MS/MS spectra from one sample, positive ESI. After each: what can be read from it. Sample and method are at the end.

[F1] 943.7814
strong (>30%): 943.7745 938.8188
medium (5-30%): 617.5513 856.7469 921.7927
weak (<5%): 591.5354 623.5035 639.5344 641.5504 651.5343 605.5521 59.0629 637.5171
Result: Ion formula probably C62H103O6+. A better scan would help confirm this. RT = 630 s

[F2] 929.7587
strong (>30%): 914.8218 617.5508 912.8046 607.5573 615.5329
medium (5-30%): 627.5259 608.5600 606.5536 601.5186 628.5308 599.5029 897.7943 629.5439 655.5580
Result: The ion is C59H102NaO6+. This ion alone may not settle the call. RT = 632 s

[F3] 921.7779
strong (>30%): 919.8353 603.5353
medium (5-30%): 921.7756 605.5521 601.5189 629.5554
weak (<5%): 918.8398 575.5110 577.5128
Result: Ion formula probably C60H103O6+. What was isolated is the M+2 isotope of that ion. RT = 634 s

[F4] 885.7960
strong (>30%): 885.7918 [C57H105O6+ (precursor)] 565.5197 [C36H69O4+]
medium (5-30%): 838.7866 551.5052 [C35H67O4+] 537.4930 601.5190 [C39H69O4+] 579.5328 [C37H71O4+] 538.5261
weak (<5%): 867.7793 [C57H103O5+ (H2O lost)] 868.7842 [C57H104O5+•] 612.5408 603.5328 [C39H71O4+] 629.5486 [C41H73O4+] 605.5517 [C39H73O4+]
Result: Ion formula probably C57H105O6+. RT = 638 s

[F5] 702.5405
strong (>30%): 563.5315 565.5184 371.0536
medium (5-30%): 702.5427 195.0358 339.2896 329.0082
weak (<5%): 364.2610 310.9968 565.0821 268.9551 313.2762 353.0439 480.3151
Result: Tentative formulas, best first: C39H77NO7P+, score 0.23. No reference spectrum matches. RT = 641 s

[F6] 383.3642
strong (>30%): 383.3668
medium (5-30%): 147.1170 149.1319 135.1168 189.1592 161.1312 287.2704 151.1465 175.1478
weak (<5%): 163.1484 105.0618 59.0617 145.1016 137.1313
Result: Small ions: 163.1484 C12H19+, 149.1319 C11H17+, 147.1170 C11H15+, 145.1016 C11H13+, 135.1168 C10H15+. Tentative formulas, best first: C23H47N2O2+, score 0.34. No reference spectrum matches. RT = 643 s

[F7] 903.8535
strong (>30%): 579.5363 [C37H71O4+] 607.5679 [C39H75O4+]
medium (5-30%): 880.8383 604.5363
weak (<5%): 551.5058 [C35H67O4+] 603.5345 [C39H71O4+] 602.5245 606.5541
Result: Ion formula probably C57H111N2O5+. This ion alone may not settle the call. RT = 657 s

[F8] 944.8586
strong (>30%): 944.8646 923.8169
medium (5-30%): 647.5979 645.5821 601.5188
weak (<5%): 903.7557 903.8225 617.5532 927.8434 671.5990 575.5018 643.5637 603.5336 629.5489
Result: The ion is C60H114NO6+. RT = 657 s

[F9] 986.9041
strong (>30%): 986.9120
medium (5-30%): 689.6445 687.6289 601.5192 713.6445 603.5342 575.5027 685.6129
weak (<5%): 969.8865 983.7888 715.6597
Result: Ion formula probably C63H118NO6+. RT = 678 s

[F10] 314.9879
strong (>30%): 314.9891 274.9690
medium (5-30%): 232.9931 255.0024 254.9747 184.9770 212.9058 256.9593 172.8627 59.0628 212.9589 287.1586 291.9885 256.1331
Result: Reads as inorganic or metal-containing ion. RT = 762 s

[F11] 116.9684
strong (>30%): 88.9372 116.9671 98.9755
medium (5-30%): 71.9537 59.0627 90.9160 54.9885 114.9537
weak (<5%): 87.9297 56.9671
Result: Reads as inorganic or metal-containing ion. RT = 798 s

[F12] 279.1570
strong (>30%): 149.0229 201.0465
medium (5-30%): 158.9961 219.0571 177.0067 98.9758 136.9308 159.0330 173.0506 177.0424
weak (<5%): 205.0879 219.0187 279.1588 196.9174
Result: Likely calcium adduct ion: CaC10H27N2O4+. RT = 813 s

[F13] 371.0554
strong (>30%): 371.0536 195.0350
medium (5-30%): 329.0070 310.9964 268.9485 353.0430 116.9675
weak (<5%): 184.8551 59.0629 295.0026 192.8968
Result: Neutral losses: C3H6 to 329.0070. Tentative formulas, best first: C14H15N2O8S+, score 0.47. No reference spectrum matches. RT = 833 s

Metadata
Organism or sample type: Rattus norvegicus
Preparation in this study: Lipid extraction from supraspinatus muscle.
Run details: material: supraspinatus muscle; time: 30 days after surgery; setting: left shoulder; health: rotator cuff tear
Data set: Metabolomics Workbench ST000666 - GNPS - Rat Rotator Cuff Lipidomics
Tags: Metabolomics Workbench, ST000666, MS analysis
